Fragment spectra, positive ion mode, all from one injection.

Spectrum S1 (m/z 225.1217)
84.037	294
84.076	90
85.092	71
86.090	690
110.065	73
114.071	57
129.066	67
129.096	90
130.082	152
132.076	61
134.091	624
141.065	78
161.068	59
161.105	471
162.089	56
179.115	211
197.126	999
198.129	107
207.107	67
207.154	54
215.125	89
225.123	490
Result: The ion is C11H17N2O3+. A better scan would help confirm this. Observed at 66 s.

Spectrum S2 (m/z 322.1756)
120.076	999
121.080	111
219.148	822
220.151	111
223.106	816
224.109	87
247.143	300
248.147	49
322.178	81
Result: [M+H]+ of C16H23N3O4; probably Val-Phe-Gly, CC(C)C(N)C(=O)NC(Cc1ccccc1)C(=O)NCC(=O)O or a near isomer. Observed at 68 s.
Ranked candidates for C16H23N3O4 [M+H]+: 0.79 Val-Phe-Gly, CC(C)C(N)C(=O)NC(Cc1ccccc1)C(=O)NCC(=O)O | 0.21 something else
Assigned peaks: 322.178: C16H24N3O4+ (precursor) | 247.143: C14H19N2O2+ | 223.106: C11H15N2O3+ | 219.148: C13H19N2O+ | 120.076: C3H10N3O2+

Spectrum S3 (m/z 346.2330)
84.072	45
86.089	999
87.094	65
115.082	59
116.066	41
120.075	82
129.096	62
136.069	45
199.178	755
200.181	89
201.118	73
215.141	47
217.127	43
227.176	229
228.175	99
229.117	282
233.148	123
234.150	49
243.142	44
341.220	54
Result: Best ion formula, uncertain: C16H32N3O5+. A better scan would help confirm this. Observed at 70 s.

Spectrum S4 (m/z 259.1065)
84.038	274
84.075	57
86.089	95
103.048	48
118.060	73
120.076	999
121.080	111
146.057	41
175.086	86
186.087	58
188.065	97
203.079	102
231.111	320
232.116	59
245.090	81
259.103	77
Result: Best ion formula, uncertain: C14H15N2O3+. A better scan would help confirm this. Much of the strong signal is not assigned to this ion. Observed at 70 s.

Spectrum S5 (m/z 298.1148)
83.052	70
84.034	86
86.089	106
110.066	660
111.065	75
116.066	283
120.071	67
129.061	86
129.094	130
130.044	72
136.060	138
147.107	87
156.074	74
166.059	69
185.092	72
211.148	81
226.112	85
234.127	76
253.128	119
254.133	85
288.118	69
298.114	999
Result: Best ion formula, uncertain: C14H17N3NaO3+. Another ion of the same compound would help confirm this. Much of the strong signal is not assigned to this ion. Observed at 71 s.

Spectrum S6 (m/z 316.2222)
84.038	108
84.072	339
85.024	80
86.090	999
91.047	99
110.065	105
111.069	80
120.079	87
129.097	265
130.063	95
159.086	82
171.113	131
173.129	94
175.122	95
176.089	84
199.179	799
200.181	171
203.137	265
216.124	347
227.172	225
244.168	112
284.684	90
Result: Best ion formula, uncertain: C15H30N3O4+. A better scan would help confirm this. Observed at 72 s.

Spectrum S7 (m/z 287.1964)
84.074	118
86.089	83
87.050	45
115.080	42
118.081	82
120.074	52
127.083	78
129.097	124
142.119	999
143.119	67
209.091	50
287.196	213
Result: Likely formula C14H26N2O4 ([M+H]+, ion C14H27N2O4+). Much of the strong signal is not assigned to this ion. Observed at 73 s.

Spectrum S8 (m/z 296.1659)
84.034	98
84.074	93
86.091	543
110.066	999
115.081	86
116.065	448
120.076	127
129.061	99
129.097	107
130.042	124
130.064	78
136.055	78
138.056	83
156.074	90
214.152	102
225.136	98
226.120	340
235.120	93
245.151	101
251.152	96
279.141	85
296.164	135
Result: Low-mass fragments fit 138.056 C7H8NO2+, 130.064 C9H8N+. No formula scored well. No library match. Observed at 74 s.

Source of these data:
Study organism: Homo sapiens
Instrument: maXis
Study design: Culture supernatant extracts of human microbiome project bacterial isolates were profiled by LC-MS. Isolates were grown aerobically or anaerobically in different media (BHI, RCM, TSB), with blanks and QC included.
Run details: setting: aerobic; material: culture supernatant; strain: Corynebacterium sp. HFH0082; extract: SPE, 100% methanol elution; medium: tryptic soy broth; method: C18 reverse phase, positive ESI, maXis Impact HD
Project: HMP cultures full set
